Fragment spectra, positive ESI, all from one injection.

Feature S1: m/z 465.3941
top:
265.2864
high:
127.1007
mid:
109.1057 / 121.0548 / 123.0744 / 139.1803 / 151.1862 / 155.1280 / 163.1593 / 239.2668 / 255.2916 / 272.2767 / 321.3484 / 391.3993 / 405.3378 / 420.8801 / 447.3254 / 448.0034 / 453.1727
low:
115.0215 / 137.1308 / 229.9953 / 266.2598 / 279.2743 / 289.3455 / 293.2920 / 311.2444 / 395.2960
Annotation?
Ion formula C29H53O4+; adduct and structure open. This scan alone may not settle the call. RT 4105 s.

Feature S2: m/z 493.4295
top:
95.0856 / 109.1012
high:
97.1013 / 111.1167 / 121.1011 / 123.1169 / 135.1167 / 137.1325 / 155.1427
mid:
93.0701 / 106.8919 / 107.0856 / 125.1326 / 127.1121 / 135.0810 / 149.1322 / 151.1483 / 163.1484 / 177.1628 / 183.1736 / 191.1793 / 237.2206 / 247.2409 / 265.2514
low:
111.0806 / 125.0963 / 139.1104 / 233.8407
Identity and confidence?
Fragments with one fitting formula: 163.1484 C12H19+, 151.1483 C11H19+, 149.1322 C11H17+, 137.1325 C10H17+, 135.1167 C10H15+, 135.0810 C9H11O+, 127.1121 C8H15O+, 125.1326 C9H17+, 123.1169 C9H15+, 121.1011 C9H13+, 111.1167 C8H15+, 109.1012 C8H13+, 107.0856 C8H11+, 97.1013 C7H13+, 95.0856 C7H11+, 93.0701 C7H9+. RT 4168 s.

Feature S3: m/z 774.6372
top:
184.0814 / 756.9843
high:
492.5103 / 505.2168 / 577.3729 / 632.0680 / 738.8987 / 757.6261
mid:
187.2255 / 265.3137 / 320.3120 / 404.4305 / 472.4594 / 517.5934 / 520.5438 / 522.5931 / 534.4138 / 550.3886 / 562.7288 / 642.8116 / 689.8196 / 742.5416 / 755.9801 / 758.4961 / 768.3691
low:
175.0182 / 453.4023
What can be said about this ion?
Tentative composition C44H89NO7P+. This scan alone may not settle the call. RT 4182 s.

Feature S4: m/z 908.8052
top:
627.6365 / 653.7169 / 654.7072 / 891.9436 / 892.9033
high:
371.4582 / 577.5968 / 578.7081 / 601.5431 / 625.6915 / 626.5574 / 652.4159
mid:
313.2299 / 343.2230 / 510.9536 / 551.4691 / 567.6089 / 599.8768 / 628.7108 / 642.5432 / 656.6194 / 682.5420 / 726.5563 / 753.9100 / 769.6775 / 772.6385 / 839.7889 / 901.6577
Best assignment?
Tentative composition C59H106NO5+. This scan alone may not settle the call. RT 4231 s.

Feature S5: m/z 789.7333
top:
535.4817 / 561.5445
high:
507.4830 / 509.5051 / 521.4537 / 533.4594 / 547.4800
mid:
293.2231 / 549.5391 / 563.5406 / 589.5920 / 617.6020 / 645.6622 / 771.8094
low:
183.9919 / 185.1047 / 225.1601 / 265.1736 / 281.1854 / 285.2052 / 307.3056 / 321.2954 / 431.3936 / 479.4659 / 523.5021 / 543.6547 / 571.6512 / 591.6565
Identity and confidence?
Tentative composition C51H97O5+. RT 4235 s.

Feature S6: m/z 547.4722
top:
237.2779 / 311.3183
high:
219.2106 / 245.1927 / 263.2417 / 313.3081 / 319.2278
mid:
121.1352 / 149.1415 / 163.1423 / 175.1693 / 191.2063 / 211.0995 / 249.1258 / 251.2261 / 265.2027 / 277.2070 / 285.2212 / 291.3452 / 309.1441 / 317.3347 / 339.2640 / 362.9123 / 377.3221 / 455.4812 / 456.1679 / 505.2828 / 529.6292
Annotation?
Ion formula C35H63O4+; adduct and structure open. This scan alone may not settle the call. RT 4236 s.

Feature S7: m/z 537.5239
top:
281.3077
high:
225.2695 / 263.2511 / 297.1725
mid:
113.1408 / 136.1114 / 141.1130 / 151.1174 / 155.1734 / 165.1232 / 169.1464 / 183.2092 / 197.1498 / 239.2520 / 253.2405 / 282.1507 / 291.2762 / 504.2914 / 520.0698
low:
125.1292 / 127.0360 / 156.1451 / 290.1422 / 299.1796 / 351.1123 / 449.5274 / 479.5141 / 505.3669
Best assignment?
Fragments with one fitting formula: 165.1232 C6H17N2O3+, 141.1130 C6H13N4+, 136.1114 C9H14N+. RT 4285 s.

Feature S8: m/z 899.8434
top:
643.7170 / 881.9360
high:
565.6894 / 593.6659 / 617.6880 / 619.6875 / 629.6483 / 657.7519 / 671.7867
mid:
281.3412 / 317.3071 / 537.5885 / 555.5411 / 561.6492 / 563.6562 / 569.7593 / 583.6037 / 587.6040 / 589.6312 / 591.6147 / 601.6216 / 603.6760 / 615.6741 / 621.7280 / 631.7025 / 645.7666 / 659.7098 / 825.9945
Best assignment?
Tentative composition C59H111O5+. RT 4369 s.

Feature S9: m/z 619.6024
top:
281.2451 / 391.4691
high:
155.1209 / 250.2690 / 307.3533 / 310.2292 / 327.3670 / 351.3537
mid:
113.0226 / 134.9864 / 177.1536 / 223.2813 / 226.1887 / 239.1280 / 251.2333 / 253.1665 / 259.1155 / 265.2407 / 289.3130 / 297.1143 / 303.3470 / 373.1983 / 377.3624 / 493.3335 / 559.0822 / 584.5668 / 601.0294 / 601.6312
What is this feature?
Neutral losses: H2O + NH3 to 584.5668. Fragments with one fitting formula: 113.0226 C5H5O3+. RT 4430 s.

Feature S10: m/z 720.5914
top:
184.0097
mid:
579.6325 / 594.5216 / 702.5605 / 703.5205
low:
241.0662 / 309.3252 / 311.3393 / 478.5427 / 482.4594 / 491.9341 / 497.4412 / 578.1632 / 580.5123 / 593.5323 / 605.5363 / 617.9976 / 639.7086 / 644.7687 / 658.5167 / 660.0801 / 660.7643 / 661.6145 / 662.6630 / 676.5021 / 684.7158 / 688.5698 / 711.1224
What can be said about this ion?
Tentative composition C40H83NO7P+. This scan alone may not settle the call. Some main peaks are unassigned, so the spectrum may be mixed. RT 4608 s.

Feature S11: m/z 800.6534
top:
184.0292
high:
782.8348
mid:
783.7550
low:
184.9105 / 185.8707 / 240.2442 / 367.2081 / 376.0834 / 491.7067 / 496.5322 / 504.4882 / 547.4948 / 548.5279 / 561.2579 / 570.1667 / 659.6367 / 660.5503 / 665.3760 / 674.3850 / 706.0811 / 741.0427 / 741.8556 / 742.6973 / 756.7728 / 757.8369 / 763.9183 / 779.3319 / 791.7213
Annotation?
Tentative composition C46H91NO7P+. Likely class: Glycerophospholipids. (p = 0.58). RT 4631 s.
Peak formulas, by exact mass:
  184.0292 C8H9O3P+•

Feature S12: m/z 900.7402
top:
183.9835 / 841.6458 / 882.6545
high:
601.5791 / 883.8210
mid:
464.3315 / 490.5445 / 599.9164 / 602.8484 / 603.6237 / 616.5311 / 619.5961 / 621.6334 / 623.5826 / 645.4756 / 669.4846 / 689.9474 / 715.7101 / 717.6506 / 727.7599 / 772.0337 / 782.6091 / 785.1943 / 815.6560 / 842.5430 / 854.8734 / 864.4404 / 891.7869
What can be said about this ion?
Tentative composition C52H103NO8P+. This scan alone may not settle the call. RT 5053 s.

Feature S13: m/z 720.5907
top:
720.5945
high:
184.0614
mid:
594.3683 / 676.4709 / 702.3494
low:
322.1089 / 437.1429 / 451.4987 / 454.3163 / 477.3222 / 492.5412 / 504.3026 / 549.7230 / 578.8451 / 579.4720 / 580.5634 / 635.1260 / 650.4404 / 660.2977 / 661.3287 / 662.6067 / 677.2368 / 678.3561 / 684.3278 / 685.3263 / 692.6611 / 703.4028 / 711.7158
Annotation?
Tentative composition C40H83NO7P+. RT 5169 s.

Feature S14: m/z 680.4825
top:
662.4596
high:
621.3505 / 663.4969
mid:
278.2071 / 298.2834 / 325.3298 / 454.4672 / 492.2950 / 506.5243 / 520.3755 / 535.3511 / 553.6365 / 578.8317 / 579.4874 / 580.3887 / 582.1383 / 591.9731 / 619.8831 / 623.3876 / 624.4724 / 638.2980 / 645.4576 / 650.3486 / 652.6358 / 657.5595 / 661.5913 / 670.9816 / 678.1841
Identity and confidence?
Tentative composition C42H67NO4P+. This ion alone may not settle the call. RT 5184 s.

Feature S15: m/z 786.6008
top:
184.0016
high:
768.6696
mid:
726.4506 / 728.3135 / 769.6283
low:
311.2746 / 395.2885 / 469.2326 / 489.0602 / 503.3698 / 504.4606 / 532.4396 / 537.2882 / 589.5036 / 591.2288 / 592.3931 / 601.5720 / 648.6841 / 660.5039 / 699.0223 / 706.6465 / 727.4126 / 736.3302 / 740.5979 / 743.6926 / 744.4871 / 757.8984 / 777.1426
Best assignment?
Tentative composition C44H85NO8P+. Likely class: Glycerophospholipids. (p = 0.64). RT 5362 s.
Peak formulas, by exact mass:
  184.0016 C3H7NO6P+
  504.4606 C29H62NO5+

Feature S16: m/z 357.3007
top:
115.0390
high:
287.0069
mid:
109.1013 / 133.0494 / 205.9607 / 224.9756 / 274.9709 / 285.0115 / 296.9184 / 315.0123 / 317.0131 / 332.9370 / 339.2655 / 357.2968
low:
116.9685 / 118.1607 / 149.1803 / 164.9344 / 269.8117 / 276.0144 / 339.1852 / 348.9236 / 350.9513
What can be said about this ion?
C21H41O4+; most likely C21H40O4 as [M+H]+. No structure assigned. Likely class: Fatty Acyls. (p = 0.79). RT 5403 s.
Chance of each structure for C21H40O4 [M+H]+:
  5-hexadecoxy-5-oxopentanoic acid, CCCCCCCCCCCCCCCCOC(=O)CCCC(=O)O: 0.13
  bis(2-ethylhexyl) pentanedioate, CCCCC(CC)COC(=O)CCCC(=O)OCC(CC)CCCC: 0.07
  not listed: 0.80
Peak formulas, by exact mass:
  109.1013 C8H13+
  115.0390 C5H7O3+
  133.0494 C5H9O4+
  357.2968 precursor

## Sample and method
Species: Homo sapiens
Instrument: LTQ Orbitrap Velos
Study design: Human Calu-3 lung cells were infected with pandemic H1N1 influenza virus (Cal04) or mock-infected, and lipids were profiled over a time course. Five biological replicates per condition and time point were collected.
Treatment: mock infection
Strain: Calu-3
Method: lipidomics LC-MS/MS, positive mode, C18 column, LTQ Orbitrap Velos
Material: cultured lung cells, lipid extract
Time: 36 h
Extract: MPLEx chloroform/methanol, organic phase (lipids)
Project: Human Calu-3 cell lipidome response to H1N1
Tags: omics, lipidomics, H7N9
